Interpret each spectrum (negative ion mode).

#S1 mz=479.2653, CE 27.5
ion at 59.014, 100 <C2H3O2->
Annotation?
Tentative composition C26H39O8-. Confidence 0.68.

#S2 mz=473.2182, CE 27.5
ion at 59.014, 100 <C2H3O2->; ion at 78.959, 8; ion at 152.996, 20; ion at 250.010, 2; ion at 320.956, 2; ion at 413.197, 3
What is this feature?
Tentative composition C26H33O8-. Confidence 0.53.

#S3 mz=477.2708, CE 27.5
ion at 59.014, 99 <C2H3O2->; ion at 61.988, 34; ion at 71.014, 49 <C3H3O2->; ion at 73.029, 11 <C3H5O2->; ion at 85.030, 19 <C4H5O2->; ion at 89.024, 30 <C3H5O3->; ion at 101.024, 41 <C4H5O3->; ion at 113.024, 23 <C5H5O3->; ion at 115.040, 4 <C5H7O3->; ion at 119.035, 10 <C4H7O4->; ion at 161.045, 15 <C6H9O5->; ion at 181.087, 9 <C10H13O3->; ion at 221.066, 4 <C8H13O7->; ion at 417.252, 100
Which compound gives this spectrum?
Ion formula C23H41O10-; adduct and structure open. Confidence 0.99.

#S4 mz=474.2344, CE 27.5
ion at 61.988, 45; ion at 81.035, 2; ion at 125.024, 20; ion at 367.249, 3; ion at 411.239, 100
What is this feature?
Tentative composition C22H36NO10-.

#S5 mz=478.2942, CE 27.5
ion at 78.959, 2; ion at 214.048, 2; ion at 281.249, 100 <C18H33O2->; ion at 478.296, 26 <C23H45NO7P- precursor>
Annotation?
A weak lead: LPE 18:1, C23H46NO7P, [M-H]-. Confidence 0.56.

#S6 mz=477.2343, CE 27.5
ion at 59.014, 63 <C2H3O2->; ion at 71.014, 37 <C3H3O2->; ion at 73.029, 9 <C3H5O2->; ion at 85.030, 11 <C4H5O2->; ion at 89.024, 15 <C3H5O3->; ion at 101.024, 29 <C4H5O3->; ion at 113.025, 15 <C5H5O3->; ion at 161.045, 16 <C6H9O5->; ion at 166.063, 29 <C9H10O3-•>; ion at 181.087, 37 <C10H13O3->; ion at 189.128, 4; ion at 219.140, 14 <C14H19O2->; ion at 235.083, 12 <C9H15O7->; ion at 417.216, 100
What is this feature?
Ion formula C22H37O11-; adduct and structure open. Confidence 1.00.
Chance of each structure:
  0.05 CC(C)=CC1(O)C(=O)C(C)(C)C(O)C(C)(C)C1OC1OC(CO)C(O)C(O)C1O as [M+CH3COO]-
  0.05 CC(C)=CCCC(C)=CCOC1OC(CO)C(OC2OC(CO)C(O)C(O)C2O)C(O)C1O as [M-H]-
  0.04 CC(C)(OC1OC(CO)C(O)C(O)C1O)C1CCC2(CO)C(O)CCC(=O)C2C1 as [M+CH3COO]-
  0.86 other

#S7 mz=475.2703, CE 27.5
ion at 78.959, 8; ion at 125.097, 16 <C8H13O->; ion at 185.118, 13 <C10H17O3->; ion at 205.123, 12 <C13H17O2->; ion at 209.119, 8 <C12H17O3->; ion at 213.129, 9 <C15H17O->; ion at 231.139, 17 <C15H19O2->; ion at 233.118, 8; ion at 249.149, 12 <C15H21O3->; ion at 339.233, 8 <C23H31O2->; ion at 383.223, 12 <C24H31O4->; ion at 431.245, 9 <C25H35O6->; ion at 457.260, 100 <C27H37O6->; ion at 475.270, 94 <C27H39O7- precursor>
Annotation?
Likely formula C27H40O7 ([M-H]-, ion C27H39O7-). Confidence 0.76.

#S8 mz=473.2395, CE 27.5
ion at 59.014, 78 <C2H3O2->; ion at 71.014, 2; ion at 89.024, 4; ion at 113.025, 2; ion at 137.097, 2; ion at 203.098, 2; ion at 205.160, 11 <C14H21O->; ion at 207.176, 35 <C14H23O->; ion at 225.185, 2; ion at 251.165, 100 <C15H23O3->; ion at 413.222, 15; ion at 473.238, 7 <C23H37O10- precursor>
Identity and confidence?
Tentative composition C23H37O10-. Confidence 0.83.

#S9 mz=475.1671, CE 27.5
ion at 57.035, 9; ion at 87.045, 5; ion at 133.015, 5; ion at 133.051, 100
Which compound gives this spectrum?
By mass alone: 133.051 C5H9O4-, 87.045 C4H7O2-, 57.035 C3H5O-.

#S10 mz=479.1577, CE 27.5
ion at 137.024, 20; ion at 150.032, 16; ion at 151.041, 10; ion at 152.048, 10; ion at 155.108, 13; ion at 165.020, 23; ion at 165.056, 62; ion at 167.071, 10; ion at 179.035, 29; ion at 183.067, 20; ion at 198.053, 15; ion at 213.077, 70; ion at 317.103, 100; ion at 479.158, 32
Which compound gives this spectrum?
By mass alone: 155.108 C9H15O2-, 137.024 C7H5O3-. Possible markers: 137.024 (hydroxybenzoate). Formula candidates: C24H23N4O7- (100% of fragment height).

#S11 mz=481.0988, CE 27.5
ion at 125.024, 85 <C6H5O3->; ion at 151.004, 69; ion at 153.019, 34 <C7H5O4->; ion at 175.004, 72; ion at 177.020, 17 <C9H5O4->; ion at 178.999, 35; ion at 181.014, 19 <C8H5O5->; ion at 191.035, 15 <C10H7O4->; ion at 193.014, 100 <C9H5O5->; ion at 197.045, 38 <C9H9O5->; ion at 301.036, 21 <C15H9O7->; ion at 319.046, 87 <C15H11O8->; ion at 341.051, 20 <C14H13O10->; ion at 463.090, 19 <C21H19O12->
What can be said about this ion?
Tentatively O=C1c2c(O)cc(OC3OC(CO)C(O)C(O)C3O)cc2OC(c2cc(O)c(O)c(O)c2)C1O or a related isomer (C21H22O13, [M-H]-). Class: Flavonoids. Confidence 0.51.
Chance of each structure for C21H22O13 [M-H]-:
  0.26 O=C1c2c(O)cc(OC3OC(CO)C(O)C(O)C3O)cc2OC(c2cc(O)c(O)c(O)c2)C1O
  0.74 other

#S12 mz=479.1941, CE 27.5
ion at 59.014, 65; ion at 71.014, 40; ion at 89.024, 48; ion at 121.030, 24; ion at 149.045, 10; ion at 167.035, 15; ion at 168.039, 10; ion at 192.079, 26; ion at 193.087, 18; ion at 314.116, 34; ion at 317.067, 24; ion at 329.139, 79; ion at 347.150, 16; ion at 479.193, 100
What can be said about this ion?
By mass alone: 149.045 C5H9O5-, 89.024 C3H5O3-, 71.014 C3H3O2-, 59.014 C2H3O2-. Possible markers: 89.024 (lactate). Formula candidates: C25H27N4O6- (92% of fragment height).

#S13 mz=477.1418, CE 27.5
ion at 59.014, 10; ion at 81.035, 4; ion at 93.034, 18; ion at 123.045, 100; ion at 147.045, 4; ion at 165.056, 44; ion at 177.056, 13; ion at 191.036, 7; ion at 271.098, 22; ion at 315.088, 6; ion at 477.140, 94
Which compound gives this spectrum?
By mass alone: 123.045 C7H7O2-, 93.034 C6H5O-, 59.014 C2H3O2-. Possible markers: 93.034 (phenolate).

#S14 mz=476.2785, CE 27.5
ion at 78.959, 100 <O3P->; ion at 96.970, 8 <H2O4P->; ion at 152.996, 28 <C3H6O5P->; ion at 171.006, 37 <C3H8O6P->; ion at 476.278, 75 <C23H43NO7P- precursor>
What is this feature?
Likely GP-NAE 18:2, CCCCCC=CCC=CCCCCCCCC(=O)NCCOP(=O)(O)OCC(O)CO or a close isomer (C23H44NO7P, [M-H]-). Class: Glycerophospholipids. Confidence 0.78.
Chance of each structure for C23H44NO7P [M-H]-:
  0.78 GP-NAE 18:2, CCCCCC=CCC=CCCCCCCCC(=O)NCCOP(=O)(O)OCC(O)CO
  0.22 other

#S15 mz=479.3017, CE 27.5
ion at 57.035, 4 <C3H5O->; ion at 59.014, 10 <C2H3O2->; ion at 71.014, 5 <C3H3O2->; ion at 83.050, 48 <C5H7O->; ion at 85.029, 13 <C4H5O2->; ion at 89.024, 6 <C3H5O3->; ion at 115.076, 7 <C6H11O2->; ion at 159.103, 44 <C8H15O3->; ion at 241.051, 19 <C14H9O4->; ion at 283.170, 6; ion at 299.129, 15; ion at 301.181, 10 <C19H25O3->; ion at 319.191, 16 <C19H27O4->; ion at 479.302, 100 <C27H43O7- precursor>
Identity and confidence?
Likely Ecdysterone, CC(C)(O)CCC(O)C(C)(O)C1CCC2(O)C3=CC(=O)C4CC(O)C(O)CC4(C)C3CCC12C or a close isomer (C27H44O7, [M-H]-). Confidence 0.88.
Chance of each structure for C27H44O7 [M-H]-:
  0.21 Ecdysterone, CC(C)(O)CCC(O)C(C)(O)C1CCC2(O)C3=CC(=O)C4CC(O)C(O)CC4(C)C3CCC12C
  0.79 other

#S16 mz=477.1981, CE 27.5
ion at 59.014, 81 <C2H3O2->; ion at 71.014, 18 <C3H3O2->; ion at 73.029, 11 <C3H5O2->; ion at 85.030, 10 <C4H5O2->; ion at 89.025, 10 <C3H5O3->; ion at 101.024, 17 <C4H5O3->; ion at 113.025, 13 <C5H5O3->; ion at 161.045, 19 <C6H9O5->; ion at 166.063, 71 <C9H10O3-•>; ion at 181.087, 100 <C10H13O3->; ion at 219.138, 4 <C14H19O2->; ion at 235.082, 13 <C9H15O7->; ion at 417.175, 35; ion at 417.215, 35
What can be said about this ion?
Tentatively COc1cc(CCCO)ccc1OC(CO)COC1OC(CO)C(O)C(O)C1O or a related isomer (C19H30O10, [M+CH3COO]-). Confidence 0.52.
Chance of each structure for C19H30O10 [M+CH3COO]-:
  0.52 COc1cc(CCCO)ccc1OC(CO)COC1OC(CO)C(O)C(O)C1O
  0.48 other

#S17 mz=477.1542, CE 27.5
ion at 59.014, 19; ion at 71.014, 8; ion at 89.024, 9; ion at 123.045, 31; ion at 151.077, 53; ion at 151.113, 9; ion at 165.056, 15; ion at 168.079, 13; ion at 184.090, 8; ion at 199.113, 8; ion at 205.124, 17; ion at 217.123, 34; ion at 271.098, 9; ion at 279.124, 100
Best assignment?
By mass alone: 151.113 C10H15O-, 151.077 C9H11O2-, 123.045 C7H7O2-, 89.024 C3H5O3-, 71.014 C3H3O2-, 59.014 C2H3O2-. Formula candidates: C27H25O8- (98% of fragment height).

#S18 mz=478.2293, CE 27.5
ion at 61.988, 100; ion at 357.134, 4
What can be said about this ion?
Tentative composition C21H36NO11-. Confidence 0.51.

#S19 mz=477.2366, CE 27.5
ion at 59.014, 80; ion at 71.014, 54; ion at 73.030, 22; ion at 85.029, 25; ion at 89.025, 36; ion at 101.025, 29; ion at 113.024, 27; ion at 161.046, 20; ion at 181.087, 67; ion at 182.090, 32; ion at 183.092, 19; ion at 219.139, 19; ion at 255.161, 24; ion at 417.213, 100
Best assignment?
By mass alone: 161.046 C6H9O5-, 113.024 C5H5O3-, 101.025 C4H5O3-, 89.025 C3H5O3-, 85.029 C4H5O2-, 73.030 C3H5O2-, 71.014 C3H3O2-, 59.014 C2H3O2-. Possible markers: 161.046 (hexose fragment), 113.024 (hexuronic acid or hexose fragment), 89.025 (lactate).

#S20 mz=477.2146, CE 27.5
ion at 59.014, 100 <C2H3O2->; ion at 71.014, 5 <C3H3O2->; ion at 89.025, 4 <C3H5O3->; ion at 101.024, 6 <C4H5O3->; ion at 315.196, 2; ion at 417.248, 11
Identity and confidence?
Tentative composition C25H33O9-. Confidence 0.53.

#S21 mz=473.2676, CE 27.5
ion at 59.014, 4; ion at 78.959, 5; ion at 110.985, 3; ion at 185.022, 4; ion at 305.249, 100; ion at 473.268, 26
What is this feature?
Formula candidates: C24H42O7P- (100% of fragment height). The first would be C24H43O7P as [M-H]-. Under C24H42O7P-: assigned ions: 305.249 C20H33O2-, 78.959 O3P-, 59.014 C2H3O2-.

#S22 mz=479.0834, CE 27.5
ion at 107.014, 3; ion at 109.029, 3; ion at 137.024, 19 <C7H5O3->; ion at 151.003, 42; ion at 164.012, 3; ion at 175.003, 10; ion at 178.999, 3; ion at 193.015, 3; ion at 245.047, 2; ion at 315.986, 3; ion at 316.023, 79 <C15H8O8-•>; ion at 316.995, 3; ion at 317.031, 67 <C15H9O8->; ion at 479.083, 100 <C21H19O13- precursor>
Annotation?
Likely formula C21H20O13 ([M-H]-, ion C21H19O13-). Confidence 0.95.
Chance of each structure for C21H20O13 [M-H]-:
  0.15 Cannabiscitrin, O=c1c(O)c(-c2cc(O)c(O)c(OC3OC(CO)C(O)C(O)C3O)c2)oc2cc(O)cc(O)c12
  0.85 other

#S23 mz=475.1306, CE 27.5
ion at 57.035, 3; ion at 71.014, 9 <C3H3O2->; ion at 72.993, 3; ion at 89.024, 7 <C3H5O3->; ion at 115.004, 37 <C4H3O4->; ion at 132.030, 5; ion at 133.014, 100 <C4H5O5->; ion at 133.051, 44 <C5H9O4->
What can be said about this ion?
Tentative composition C16H27O16-. Confidence 0.51.

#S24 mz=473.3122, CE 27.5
ion at 54.911, 3; ion at 54.913, 3; ion at 97.018, 3; ion at 101.905, 3; ion at 279.233, 100 <C18H31O2->; ion at 411.326, 17; ion at 429.337, 29
Identity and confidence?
Tentative composition C25H45O8-. Confidence 0.69.
Chance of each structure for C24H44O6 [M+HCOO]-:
  0.15 CCCCCC=CCC=CCCCCCCCC(=O)OCC(O)COCC(O)CO (in silico)
  0.85 other

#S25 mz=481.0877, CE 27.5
ion at 85.029, 3 <C4H5O2->; ion at 184.976, 8; ion at 191.056, 52 <C7H11O6->; ion at 247.013, 30 <C8H8ClN2O5->; ion at 289.024, 39; ion at 315.040, 13 <C13H8ClN6O2->; ion at 317.019, 26; ion at 327.004, 3; ion at 343.035, 17; ion at 345.014, 3; ion at 359.029, 2 <C13H12ClN2O8->; ion at 403.056, 18 <C16H12ClN6O5->; ion at 421.067, 50 <C16H14ClN6O6->; ion at 481.087, 100 <C18H18ClN6O8- precursor>
What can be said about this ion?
Tentative composition C18H18ClN6O8-. Confidence 0.56.

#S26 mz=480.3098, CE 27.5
ion at 78.959, 9 <O3P->; ion at 152.995, 3; ion at 168.043, 3; ion at 224.070, 6 <C7H15NO5P->; ion at 255.233, 100 <C16H31O2->; ion at 480.310, 45 <C23H47NO7P- precursor>
Identity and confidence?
Likely formula C23H48NO7P ([M-H]-, ion C23H47NO7P-). Confidence 0.99.
Chance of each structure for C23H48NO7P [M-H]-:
  0.30 CCCCCCCCCCCCCCCC(=O)OCC(O)COP(=O)(O)OCCN(C)C
  0.70 other

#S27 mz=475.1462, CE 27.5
ion at 59.014, 2; ion at 108.022, 12 <C6H4O2-•>; ion at 123.045, 17 <C7H7O2->; ion at 152.011, 44 <C7H4O4-•>; ion at 167.035, 100 <C8H7O4->; ion at 475.146, 52 <C20H27O13- precursor>
Which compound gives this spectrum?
Tentatively COc1cc(C(=O)O)ccc1OC1OC(CO)C(O)C(O)C1OC1OC(C)C(O)C(O)C1O or a related isomer (C20H28O13, [M-H]-). Confidence 0.52.

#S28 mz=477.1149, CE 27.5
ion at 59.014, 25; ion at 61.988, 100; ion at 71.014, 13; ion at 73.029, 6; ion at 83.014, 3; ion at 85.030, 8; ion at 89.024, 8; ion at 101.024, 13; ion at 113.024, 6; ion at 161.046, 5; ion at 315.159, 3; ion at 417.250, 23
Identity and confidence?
Formula candidates: C21H21N2O11- (83% of fragment height). Under C21H21N2O11-: fragment formulas: 161.046 C6H9O5-, 113.024 C5H5O3-, 101.024 C4H5O3-, 89.024 C3H5O3-, 85.030 C4H5O2-, 73.029 C3H5O2-, 71.014 C3H3O2-, 59.014 C2H3O2-.

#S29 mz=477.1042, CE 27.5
ion at 59.014, 10 <C2H3O2->; ion at 71.014, 5 <C3H3O2->; ion at 101.024, 3; ion at 113.024, 2; ion at 137.097, 3; ion at 155.108, 10; ion at 167.072, 3; ion at 199.098, 2; ion at 241.144, 3; ion at 300.028, 100 <C15H8O7-•>; ion at 315.051, 87 <C16H11O7->; ion at 385.189, 4; ion at 477.100, 16 <C22H21O12- precursor>
Best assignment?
Tentatively Neochilenin, COc1c(-c2ccc(OC3OC(CO)C(O)C(O)C3O)c(O)c2)oc2cc(O)cc(O)c2c1=O or a related isomer (C22H22O12, [M-H]-). Confidence 0.52.

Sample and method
Organism listed for the study: Taxus wallichiana var. chinensis
Instrument: Q Exactive
Project: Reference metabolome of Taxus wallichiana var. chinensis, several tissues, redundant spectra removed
